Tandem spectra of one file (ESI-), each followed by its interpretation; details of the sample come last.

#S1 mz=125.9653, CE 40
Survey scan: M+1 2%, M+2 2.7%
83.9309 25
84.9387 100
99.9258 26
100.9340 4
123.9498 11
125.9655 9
Likely inorganic or metal-containing ion. RT 5.2 min.

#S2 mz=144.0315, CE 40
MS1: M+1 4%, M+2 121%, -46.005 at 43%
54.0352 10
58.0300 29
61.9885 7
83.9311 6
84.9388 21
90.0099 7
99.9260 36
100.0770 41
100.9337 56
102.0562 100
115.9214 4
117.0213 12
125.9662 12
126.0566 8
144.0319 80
Ion formula C6H2N5-; adduct and structure open. This scan alone may not settle the call. Some main peaks are unassigned, so the spectrum may be mixed. RT 5.3 min.

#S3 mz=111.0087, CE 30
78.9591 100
Ion formula C5H3O3-; adduct and structure open. This scan alone may not settle the call. Some main peaks are unassigned, so the spectrum may be mixed. The spectrum may be mixed. RT 5.1 min.

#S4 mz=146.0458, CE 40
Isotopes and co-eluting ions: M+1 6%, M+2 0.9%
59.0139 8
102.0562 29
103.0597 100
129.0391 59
Ion formula C5H8NO4-; adduct and structure open. Some main peaks are unassigned, so the spectrum may be mixed. RT 5.2 min.

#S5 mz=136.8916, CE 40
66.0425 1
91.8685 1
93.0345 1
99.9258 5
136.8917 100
Likely inorganic or metal-containing ion. RT 5.3 min.

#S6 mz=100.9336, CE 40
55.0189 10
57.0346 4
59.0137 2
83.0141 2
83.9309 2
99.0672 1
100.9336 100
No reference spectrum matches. No formula scored well. The spectrum may be mixed. RT 5.2 min.

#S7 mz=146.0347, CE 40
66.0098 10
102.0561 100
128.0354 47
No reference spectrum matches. No formula scored well. The spectrum may be mixed. RT 5.3 min.

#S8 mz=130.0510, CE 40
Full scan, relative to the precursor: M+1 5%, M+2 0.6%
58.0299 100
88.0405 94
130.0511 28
Likely N-Acetyl-beta-alanine, CC(=O)NCCC(=O)O (C5H9NO3, [M-H]-). Likely class: Carboxylic acids and derivatives. RT 5.3 min.
Ranked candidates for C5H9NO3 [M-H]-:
N-Acetyl-beta-alanine, CC(=O)NCCC(=O)O (79%)
none of these (21%)
Annotated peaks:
58.0299 C2H4NO- (C3H4O2 lost)
88.0405 C3H6NO2- (C2H2O lost)
130.0511 C5H8NO3- precursor

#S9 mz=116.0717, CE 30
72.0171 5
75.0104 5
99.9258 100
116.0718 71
Best ion formula, uncertain: C5H10NO2-. The spectrum may be mixed. RT 5.3 min.

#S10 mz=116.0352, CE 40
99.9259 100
Best ion formula, uncertain: C4H6NO3-. The spectrum may be mixed. RT 5.2 min.

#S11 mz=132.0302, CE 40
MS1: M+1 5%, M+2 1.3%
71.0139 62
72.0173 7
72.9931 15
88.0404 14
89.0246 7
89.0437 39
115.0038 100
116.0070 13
Best structure, with high confidence: Aspartic acid, NC(CC(=O)O)C(=O)O (C4H7NO4, [M-H]-). Likely class: Carboxylic acids and derivatives. This scan alone may not settle the call. RT 5.2 min.
Ranked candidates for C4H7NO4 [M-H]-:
Aspartic acid, NC(CC(=O)O)C(=O)O (90%)
none of these (10%)
Annotated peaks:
71.0139 C3H3O2- (CH3NO2 lost)
72.9931 C2HO3- (C2H5NO lost)
88.0404 C3H6NO2- (CO2 lost)
89.0246 C3H5O3- (HNCO lost)
115.0038 C4H3O4- (NH3 lost)

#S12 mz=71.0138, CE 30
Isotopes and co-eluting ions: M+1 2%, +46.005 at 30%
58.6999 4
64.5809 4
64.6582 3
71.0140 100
Ion formula C3H3O2-; adduct and structure open. May be an in-source fragment. RT 5.3 min.

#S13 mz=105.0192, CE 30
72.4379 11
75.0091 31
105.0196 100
Ion formula C3H5O4-; adduct and structure open. Likely class: Organooxygen compounds. This scan alone may not settle the call. RT 5.3 min.
Annotated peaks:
75.0091 C2H3O3- (CH2O lost)
105.0196 C3H5O4- precursor

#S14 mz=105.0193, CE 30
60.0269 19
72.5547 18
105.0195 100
Ion formula C3H5O4-; adduct and structure open. This scan alone may not settle the call. RT 5.2 min.

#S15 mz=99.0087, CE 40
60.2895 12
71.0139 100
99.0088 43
Ion formula C4H3O3-; adduct and structure open. This scan alone may not settle the call. The spectrum may be mixed. RT 5.3 min.
Annotated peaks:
71.0139 C3H3O2- (CO lost)
99.0088 C4H3O3- precursor

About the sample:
Acquired on: Thermo Orbitrap Exploris 120
Preparation in this study: Colon (25 mg) homogenised in cold 80% methanol, dried, reconstituted; HILIC ( Premier ZHILIC) on Orbitrap Exploris 120, negative ESI, m/z 70-1050, pooled QC runs.
Run type: pooled QC
Sample: material: Colon; chromatography: HILIC; Premier ZHILIC column (2.1 × 100 mm, 1.7 μm)
Project: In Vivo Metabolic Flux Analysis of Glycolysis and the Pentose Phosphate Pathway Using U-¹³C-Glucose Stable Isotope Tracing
